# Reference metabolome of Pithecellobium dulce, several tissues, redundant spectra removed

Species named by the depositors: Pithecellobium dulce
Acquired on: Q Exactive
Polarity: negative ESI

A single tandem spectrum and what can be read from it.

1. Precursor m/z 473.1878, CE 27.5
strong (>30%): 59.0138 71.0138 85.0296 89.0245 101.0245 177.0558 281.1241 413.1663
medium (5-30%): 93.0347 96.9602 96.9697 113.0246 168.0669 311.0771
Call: Best ion formula, uncertain: C18H33O14-. Confidence 0.57.
Fragment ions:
59.0138 = C2H3O2-
71.0138 = C3H3O2-
85.0296 = C4H5O2-
89.0245 = C3H5O3-
93.0347 = C6H5O-
101.0245 = C4H5O3-
113.0246 = C5H5O3-
177.0558 = C10H9O3-
281.1241 = C11H21O8-
413.1663 = C16H29O12-
